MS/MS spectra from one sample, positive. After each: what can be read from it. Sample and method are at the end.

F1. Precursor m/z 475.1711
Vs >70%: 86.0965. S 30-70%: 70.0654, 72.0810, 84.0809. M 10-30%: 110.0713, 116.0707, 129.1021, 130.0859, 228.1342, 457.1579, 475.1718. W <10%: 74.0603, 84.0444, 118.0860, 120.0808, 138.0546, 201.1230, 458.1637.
Formula candidates: C19H28KN6O6+, score 0.20. Fragments with one fitting formula: 120.0808 C8H10N+, 118.0860 C5H12NO2+, 116.0707 C5H10NO2+, 110.0713 C5H8N3+, 86.0965 C5H12N+, 84.0809 C5H10N+, 84.0444 C4H6NO+, 74.0603 C3H8NO+, 72.0810 C4H10N+, 70.0654 C4H8N+. tR 2.0 min.

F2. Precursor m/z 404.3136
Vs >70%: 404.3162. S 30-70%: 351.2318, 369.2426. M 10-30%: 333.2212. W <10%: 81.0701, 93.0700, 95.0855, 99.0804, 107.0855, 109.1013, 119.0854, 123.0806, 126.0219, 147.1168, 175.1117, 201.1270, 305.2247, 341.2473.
Fragments with one fitting formula: 147.1168 C11H15+, 123.0806 C8H11O+, 119.0854 C9H11+, 109.1013 C8H13+, 107.0855 C8H11+, 99.0804 C6H11O+, 95.0855 C7H11+, 93.0700 C7H9+, 81.0701 C6H9+. tR 4.7 min.

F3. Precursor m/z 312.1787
Vs >70%: 312.1816 [precursor]. S 30-70%: 293.1714. M 10-30%: 70.0654 [C4H8N+], 84.0810 [C5H10N+], 86.0966 [C5H12N+], 107.0496 [C7H7O+], 110.0712, 116.0705 [C5H10NO2+], 120.0808 [C8H10N+], 123.0439 [C7H7O2+], 134.0962 [C9H12N+], 136.0758 [C8H10NO+], 149.0598 [C9H9O2+], 156.0771, 178.0861, 205.0977, 294.1729, 295.1490.
C14H27NNaO5+; most likely C14H27NO5 as [M+Na]+. No structure assigned. This ion alone may not settle the call. tR 2.5 min.

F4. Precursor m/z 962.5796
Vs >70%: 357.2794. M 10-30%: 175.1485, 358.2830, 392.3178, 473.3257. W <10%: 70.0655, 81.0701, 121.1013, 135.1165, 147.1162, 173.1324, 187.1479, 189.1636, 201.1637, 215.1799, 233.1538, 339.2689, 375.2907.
Fragments with one fitting formula: 173.1324 C13H17+, 135.1165 C10H15+. tR 4.3 min.

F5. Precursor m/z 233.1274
Vs >70%: 130.0651 [C9H8N+], 156.0809 [C11H10N+], 217.1072. S 30-70%: 173.0813, 174.0914 [C11H12NO+]. M 10-30%: 84.0808 [C5H10N+], 86.0965 [C5H12N+], 111.0441 [C6H7O2+], 131.0489 [C9H7O+], 131.0686, 155.0702, 157.0842, 181.0860, 199.0963, 216.1385. W <10%: 105.0699 [C8H9+], 153.0913 [C9H13O2+], 192.1381.
Ion formula probably C13H17N2O2+. tR 2.3 min.
Possible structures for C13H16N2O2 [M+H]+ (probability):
0.26 N-acetyl-l-tryptophanol, CC(=O)NC(CO)Cc1c[nH]c2ccccc12
0.74 none of these

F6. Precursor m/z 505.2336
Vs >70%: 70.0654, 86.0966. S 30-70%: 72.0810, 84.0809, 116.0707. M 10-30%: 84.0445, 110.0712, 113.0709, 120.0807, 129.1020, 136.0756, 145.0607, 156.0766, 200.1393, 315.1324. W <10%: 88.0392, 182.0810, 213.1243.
Fragments with one fitting formula: 156.0766 C6H10N3O2+, 145.0607 C5H9N2O3+, 120.0807 C8H10N+, 116.0707 C5H10NO2+, 113.0709 C5H9N2O+, 110.0712 C5H8N3+, 88.0392 C3H6NO2+, 86.0966 C5H12N+, 84.0809 C5H10N+, 84.0445 C4H6NO+, 72.0810 C4H10N+, 70.0654 C4H8N+. tR 2.1 min.

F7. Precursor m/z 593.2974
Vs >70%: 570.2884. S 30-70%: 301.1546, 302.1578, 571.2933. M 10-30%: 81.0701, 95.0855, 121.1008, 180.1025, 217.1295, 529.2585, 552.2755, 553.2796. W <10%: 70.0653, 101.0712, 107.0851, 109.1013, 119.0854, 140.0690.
Fragments with one fitting formula: 119.0854 C9H11+, 109.1013 C8H13+, 107.0851 C8H11+, 101.0712 C4H9N2O+, 95.0855 C7H11+, 81.0701 C6H9+, 70.0653 C4H8N+. tR 5.1 min.

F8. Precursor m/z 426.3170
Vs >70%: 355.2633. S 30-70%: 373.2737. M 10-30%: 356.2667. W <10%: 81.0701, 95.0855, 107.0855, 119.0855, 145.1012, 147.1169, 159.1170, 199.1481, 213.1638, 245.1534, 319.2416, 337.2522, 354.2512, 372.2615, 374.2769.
Fragments with one fitting formula: 159.1170 C12H15+, 145.1012 C11H13+, 95.0855 C7H11+. tR 3.6 min.

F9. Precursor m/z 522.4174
Vs >70%: 149.0962 [C10H13O+], 189.1275 [C13H17O+]. M 10-30%: 81.0700 [C6H9+], 93.0700 [C7H9+], 95.0855 [C7H11+], 105.0698 [C8H9+], 107.0855 [C8H11+], 109.1012 [C8H13+], 119.0854 [C9H11+], 121.1010, 125.0960 [C8H13O+], 133.1013, 143.1067 [C8H15O2+], 159.1169 [C12H15+], 161.1328 [C12H17+], 175.1116 [C12H15O+], 203.1431 [C14H19O+], 423.3253 [C29H43O2+].
Ion formula probably C31H56NO5+. tR 4.5 min.

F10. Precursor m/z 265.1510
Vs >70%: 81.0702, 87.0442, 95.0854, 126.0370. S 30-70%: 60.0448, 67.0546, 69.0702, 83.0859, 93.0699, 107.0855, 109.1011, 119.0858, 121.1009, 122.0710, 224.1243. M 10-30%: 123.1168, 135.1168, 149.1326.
Fragments with one fitting formula: 135.1168 C10H15+, 123.1168 C9H15+, 109.1011 C8H13+, 107.0855 C8H11+, 95.0854 C7H11+, 93.0699 C7H9+, 87.0442 C4H7O2+, 83.0859 C6H11+, 81.0702 C6H9+, 69.0702 C5H9+, 67.0546 C5H7+, 60.0448 C2H6NO+. tR 4.5 min.

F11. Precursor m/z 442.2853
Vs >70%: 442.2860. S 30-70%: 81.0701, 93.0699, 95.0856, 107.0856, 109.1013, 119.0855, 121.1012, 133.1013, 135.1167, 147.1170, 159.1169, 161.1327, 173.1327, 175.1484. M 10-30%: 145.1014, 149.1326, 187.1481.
Formula candidates: C29H36N3O+, score 0.49. Fragments with one fitting formula: 173.1327 C13H17+, 161.1327 C12H17+, 159.1169 C12H15+, 149.1326 C11H17+, 147.1170 C11H15+, 145.1014 C11H13+, 135.1167 C10H15+, 119.0855 C9H11+, 109.1013 C8H13+, 107.0856 C8H11+, 95.0856 C7H11+, 93.0699 C7H9+, 81.0701 C6H9+. tR 4.3 min.

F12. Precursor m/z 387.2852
Vs >70%: 369.2794. S 30-70%: 277.2160 [C18H29O2+], 295.2263 [C18H31O3+]. M 10-30%: 81.0701 [C6H9+], 93.0699 [C7H9+], 95.0856 [C7H11+], 105.0699 [C8H9+], 107.0856 [C8H11+], 109.1013 [C8H13+], 119.0856 [C9H11+], 121.1012, 133.1012, 135.1168 [C10H15+], 145.1013 [C11H13+], 147.1171 [C11H15+], 159.1170 [C12H15+], 213.1639, 370.2827.
Ion formula probably C20H39N2O5+. This ion alone may not settle the call. tR 4.0 min.

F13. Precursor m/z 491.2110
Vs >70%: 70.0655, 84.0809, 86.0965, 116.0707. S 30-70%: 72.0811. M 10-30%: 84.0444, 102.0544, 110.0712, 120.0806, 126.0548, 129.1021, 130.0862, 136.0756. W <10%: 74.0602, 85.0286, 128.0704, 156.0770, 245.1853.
Fragments with one fitting formula: 130.0862 C6H12NO2+, 120.0806 C8H10N+, 116.0707 C5H10NO2+, 110.0712 C5H8N3+, 102.0544 C4H8NO2+, 86.0965 C5H12N+, 85.0286 C4H5O2+, 84.0809 C5H10N+, 84.0444 C4H6NO+, 74.0602 C3H8NO+, 72.0811 C4H10N+, 70.0655 C4H8N+. tR 1.8 min.

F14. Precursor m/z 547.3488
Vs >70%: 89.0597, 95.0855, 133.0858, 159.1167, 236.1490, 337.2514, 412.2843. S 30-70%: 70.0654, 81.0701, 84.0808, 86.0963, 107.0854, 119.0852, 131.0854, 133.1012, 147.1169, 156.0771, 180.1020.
Formula candidates: C29H47N4O6+, score 0.15. Fragments with one fitting formula: 159.1167 C12H15+, 147.1169 C11H15+, 131.0854 C10H11+, 119.0852 C9H11+, 107.0854 C8H11+, 95.0855 C7H11+, 89.0597 C4H9O2+, 86.0963 C5H12N+, 84.0808 C5H10N+, 81.0701 C6H9+, 70.0654 C4H8N+. tR 3.4 min.

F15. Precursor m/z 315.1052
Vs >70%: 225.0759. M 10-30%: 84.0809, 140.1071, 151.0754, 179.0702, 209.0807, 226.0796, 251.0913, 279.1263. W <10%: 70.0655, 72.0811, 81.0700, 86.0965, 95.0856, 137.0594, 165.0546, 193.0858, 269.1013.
Fragments with one fitting formula: 140.1071 C8H14NO+, 86.0965 C5H12N+, 84.0809 C5H10N+, 81.0700 C6H9+, 72.0811 C4H10N+, 70.0655 C4H8N+. tR 2.4 min.

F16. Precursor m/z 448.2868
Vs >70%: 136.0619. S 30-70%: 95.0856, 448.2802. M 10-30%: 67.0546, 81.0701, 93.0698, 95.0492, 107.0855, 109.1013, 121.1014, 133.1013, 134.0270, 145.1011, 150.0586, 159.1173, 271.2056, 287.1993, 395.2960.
Fragments with one fitting formula: 159.1173 C12H15+, 145.1011 C11H13+, 109.1013 C8H13+, 107.0855 C8H11+, 95.0856 C7H11+, 95.0492 C6H7O+, 93.0698 C7H9+, 81.0701 C6H9+, 67.0546 C5H7+. tR 3.4 min.

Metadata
Organism or sample type: Mus musculus
Instrument: Q Exactive
Study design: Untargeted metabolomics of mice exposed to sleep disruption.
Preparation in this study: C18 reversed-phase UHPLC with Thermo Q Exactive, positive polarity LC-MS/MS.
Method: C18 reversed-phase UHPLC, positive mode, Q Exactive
Treatment: sleep disruption (group not specified)
Strain: C57BL/6N
Project: ONR MouseStudy
